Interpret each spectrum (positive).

{"spectrum_id": "S1", "pepmass": 169.0860, "z": "1+", "msms": [[109.0649, 1000, "C7H9O+ (C2H4O2 lost)"], [111.0442, 508, "C6H7O2+ (C3H6O lost)"], [72.0811, 473], [81.0702, 463, "C6H9+ (C3H4O3 lost)"], [123.0805, 460, "C8H11O+ (CH2O2 lost)"], [107.0857, 326, "C8H11+ (CH2O3 lost)"], [99.0805, 310, "C6H11O+ (C3H2O2 lost)"], [123.1170, 281], [93.0700, 272, "C7H9+ (C2H4O3 lost)"], [111.0806, 258, "C7H11O+ (C2H2O2 lost)"], [151.0868, 253], [126.0551, 243], [72.0447, 220], [79.0546, 180, "C6H7+ (C3H6O3 lost)"], [95.0856, 171, "C7H11+ (C2H2O3 lost)"], [169.0861, 158, "C9H13O3+ (precursor)"], [125.0963, 156, "C8H13O+ (CO2 lost)"], [151.1118, 149], [58.0657, 146], [71.0495, 142, "C4H7O+ (C5H6O2 lost)"], [127.0754, 139, "C7H11O2+ (C2H2O lost)"], [109.1012, 128], [67.0547, 124, "C5H7+"], [151.0754, 118, "C9H11O2+ (H2O lost)"], [110.0683, 111], [69.0339, 105, "C4H5O+"], [83.0858, 99, "C6H11+ (C3H2O3 lost)"], [85.0650, 97, "C5H9O+ (C4H4O2 lost)"], [128.0708, 94], [133.0763, 90], [108.0445, 87], [124.0758, 87], [110.0602, 86], [133.1012, 82], [84.9600, 78], [95.0492, 77, "C6H7O+ (C3H6O2 lost)"]]}
Assignment: Likely formula C9H12O3 ([M+H]+, ion C9H13O3+). RT = 1.4 min.
Ranked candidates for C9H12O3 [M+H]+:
- methylhexahydrophthalic anhydride, CC12CCCCC1C(=O)OC2=O: 10%
- 9-methyl-2-oxaspiro[4.4]nonane-1,3-dione, CC1CCCC12CC(=O)OC2=O: 5%
- 5-methyl-3a,4,5,6,7,7a-hexahydro-2-benzofuran-1,3-dione, CC1CCC2C(=O)OC(=O)C2C1: 4%
- none of these: 81%

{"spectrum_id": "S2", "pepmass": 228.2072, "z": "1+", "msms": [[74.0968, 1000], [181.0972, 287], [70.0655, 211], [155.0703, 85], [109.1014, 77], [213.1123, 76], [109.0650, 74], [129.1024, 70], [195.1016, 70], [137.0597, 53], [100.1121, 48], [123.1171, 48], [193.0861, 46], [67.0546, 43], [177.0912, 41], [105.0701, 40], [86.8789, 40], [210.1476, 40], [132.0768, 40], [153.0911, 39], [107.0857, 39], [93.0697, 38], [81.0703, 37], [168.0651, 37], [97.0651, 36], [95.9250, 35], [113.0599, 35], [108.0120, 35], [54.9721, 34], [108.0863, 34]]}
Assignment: Fragments with one fitting formula: 129.1024 C6H13N2O+, 109.1014 C8H13+, 74.0968 C4H12N+, 70.0655 C4H8N+. Candidate ion formulas, none certain: C12H26N3O+ (score 0.27, explains 53%). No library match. RT = 1.4 min

{"spectrum_id": "S3", "pepmass": 204.1239, "z": "1+", "msms": [[136.0619, 1000], [81.0338, 289, "C5H5O+"], [204.1244, 284, "C9H18NO4+ (precursor)"], [123.0807, 253, "C8H11O+ (CH7NO3 lost)"], [109.0649, 238, "C7H9O+ (C2H9NO3 lost)"], [169.0857, 223, "C9H13O3+ (H2O + NH3 lost)"], [187.0869, 217], [159.0443, 194], [148.0618, 193], [106.0500, 190, "C3H8NO3+ (C6H10O lost)"], [69.0703, 188, "C5H9+"], [91.8915, 146], [141.0912, 145, "C8H13O2+ (CH5NO2 lost)"], [151.0755, 132, "C9H11O2+ (2 H2O + NH3 lost)"], [80.0498, 131, "C5H6N+"], [127.0754, 117, "C7H11O2+ (C2H7NO2 lost)"], [187.0963, 115, "C9H15O4+ (NH3 lost)"], [81.0701, 100, "C6H9+"], [138.0548, 93, "C7H8NO2+ (C2H10O2 lost)"], [168.1105, 92], [188.0709, 92], [84.0445, 84, "C4H6NO+"], [126.0551, 80, "C6H8NO2+ (C3H10O2 lost)"], [85.0284, 70, "C4H5O2+"], [176.0712, 70], [110.0684, 68], [151.1118, 65], [107.0857, 65, "C8H11+ (CH7NO4 lost)"], [95.0493, 65, "C6H7O+"], [71.0859, 65, "C5H11+"], [108.0444, 64, "C6H6NO+ (C3H12O3 lost)"], [115.0389, 64, "C5H7O3+ (C4H11NO lost)"], [125.0962, 64, "C8H13O+ (CH5NO3 lost)"], [99.0806, 58, "C6H11O+"], [83.0495, 57, "C5H7O+"], [169.0922, 53]]}
Assignment: Tentative composition C9H18NO4+. This scan alone may not settle the call. RT = 1.4 min

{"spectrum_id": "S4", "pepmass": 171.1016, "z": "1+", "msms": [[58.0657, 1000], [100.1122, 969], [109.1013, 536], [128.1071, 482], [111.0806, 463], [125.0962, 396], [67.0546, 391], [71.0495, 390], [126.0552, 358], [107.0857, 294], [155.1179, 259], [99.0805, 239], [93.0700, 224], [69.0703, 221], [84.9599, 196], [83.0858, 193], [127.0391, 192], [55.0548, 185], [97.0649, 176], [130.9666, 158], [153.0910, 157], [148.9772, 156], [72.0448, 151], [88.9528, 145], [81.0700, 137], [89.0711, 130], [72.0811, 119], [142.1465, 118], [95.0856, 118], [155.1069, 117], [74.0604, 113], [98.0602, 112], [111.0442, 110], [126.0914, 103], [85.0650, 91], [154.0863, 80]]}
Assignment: Likely formula C9H14O3 ([M+H]+, ion C9H15O3+). RT = 1.3 min

{"spectrum_id": "S5", "pepmass": 202.1803, "z": "1+", "msms": [[62.0605, 1000, "C2H8NO+"], [202.1804, 394, "C11H24NO2+ (precursor)"], [123.1168, 199, "C9H15+ (C2H9NO2 lost)"], [57.0704, 124, "C4H9+"], [81.0701, 97, "C6H9+"], [132.9697, 76], [126.0551, 72], [109.0650, 66, "C7H9O+ (C4H15NO lost)"], [102.0915, 65, "C5H12NO+"], [123.0806, 59], [175.0868, 58], [85.0651, 56, "C5H9O+"], [95.0494, 52, "C6H7O+"], [141.0912, 52], [80.0498, 46, "C5H6N+"], [95.0858, 45, "C7H11+"], [160.0761, 43], [146.1177, 42, "C7H16NO2+ (C4H8 lost)"], [67.0547, 41, "C5H7+"], [84.9599, 40], [167.1068, 38], [160.9648, 37], [127.0761, 33], [71.0495, 32], [121.1012, 32], [185.0714, 32], [167.0710, 32], [139.0756, 29], [84.0446, 26], [143.0704, 26], [138.0550, 25], [83.0493, 25], [127.8736, 25], [97.0647, 23], [126.1590, 22], [78.9988, 19]]}
Assignment: [M+H]+ of C11H23NO2; a weak lead is 4-Hydroxy-1-(2-hydroxyethyl)-2,2,6,6-tetramethylpiperidine, CC1(C)CC(O)CC(C)(C)N1CCO or something close to it. RT = 1.3 min.
Ranked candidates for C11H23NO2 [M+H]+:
- 4-Hydroxy-1-(2-hydroxyethyl)-2,2,6,6-tetramethylpiperidine, CC1(C)CC(O)CC(C)(C)N1CCO: 22%
- N-(2-hydroxyethyl)nonanamide, CCCCCCCCC(=O)NCCO: 7%
- none of these: 71%

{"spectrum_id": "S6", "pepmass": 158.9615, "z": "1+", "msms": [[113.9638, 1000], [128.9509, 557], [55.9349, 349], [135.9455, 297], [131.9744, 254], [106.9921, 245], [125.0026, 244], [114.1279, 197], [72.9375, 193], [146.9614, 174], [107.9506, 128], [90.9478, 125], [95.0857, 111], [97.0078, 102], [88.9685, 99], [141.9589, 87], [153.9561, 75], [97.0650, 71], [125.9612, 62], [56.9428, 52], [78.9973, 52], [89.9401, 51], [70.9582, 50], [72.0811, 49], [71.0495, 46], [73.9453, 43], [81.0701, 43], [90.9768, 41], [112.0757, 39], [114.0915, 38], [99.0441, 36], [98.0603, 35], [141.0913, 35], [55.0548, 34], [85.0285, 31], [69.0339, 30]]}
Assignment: Likely inorganic or metal-containing ion. RT = 1.3 min

{"spectrum_id": "S7", "pepmass": 223.0969, "z": "1+", "msms": [[149.0235, 1000, "C8H5O3+ (C4H10O lost)"], [177.0548, 218, "C10H9O3+ (C2H6O lost)"], [150.0268, 92], [165.0549, 79, "C9H9O3+ (C3H6O lost)"], [93.0699, 70, "C7H9+"], [121.0649, 52, "C8H9O+"], [200.9724, 51], [204.1385, 51], [119.0492, 43, "C8H7O+"], [58.0657, 42], [155.9748, 40], [178.0579, 34], [137.9642, 29], [91.0542, 29], [178.1230, 25], [177.9565, 24], [81.0337, 21], [79.0545, 20], [206.0813, 20], [60.0812, 20], [164.0708, 18], [91.8924, 18], [117.0545, 17], [126.0223, 16], [121.1011, 15], [159.9457, 15], [69.0703, 15], [59.0497, 15], [176.0706, 15], [223.0965, 14, "C12H15O4+ (precursor)"], [132.9586, 14], [136.0756, 13], [103.9272, 13], [156.9828, 12], [123.0634, 11]]}
Assignment: [M+H]+ of C12H14O4; probably Diethyl phthalate, CCOC(=O)c1ccccc1C(=O)OCC or a near isomer. Likely class: Benzene and substituted derivatives. RT = 1.3 min.
Ranked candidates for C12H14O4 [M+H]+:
- Diethyl phthalate, CCOC(=O)c1ccccc1C(=O)OCC: 48%
- none of these: 52%

{"spectrum_id": "S8", "pepmass": 430.2440, "z": "1+", "msms": [[216.1232, 1000, "C10H18NO4+"], [123.1169, 267, "C9H15+"], [159.0652, 237, "C7H11O4+"], [115.0391, 119, "C5H7O3+"], [217.1270, 101], [430.2430, 96, "C21H36NO8+ (precursor)"], [102.0914, 84, "C5H12NO+"], [81.0701, 77, "C6H9+"], [84.0810, 57, "C5H10N+ tetrahydropyridinium (piperidine type)"], [99.0441, 53, "C5H7O2+"], [124.1204, 39], [242.1381, 38], [176.0918, 30], [91.8917, 30], [160.0687, 22], [67.0545, 19], [404.8661, 18], [317.7696, 18], [206.1333, 18], [83.0199, 16], [169.1636, 15]]}
Assignment: [M+H]+ of C21H35NO8, probably COC(=O)CCC(=O)OCCN1C(C)(C)CC(OC(=O)CCC(=O)OC)CC1(C)C. Likely class: Carboxylic acids and derivatives. RT = 1.4 min.
Ranked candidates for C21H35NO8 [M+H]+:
- COC(=O)CCC(=O)OCCN1C(C)(C)CC(OC(=O)CCC(=O)OC)CC1(C)C: 78%
- none of these: 22%

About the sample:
Source: Homo sapiens
Acquired on: Q Exactive
Material: human milk
Tags: Human milk, Breastmilk
Repository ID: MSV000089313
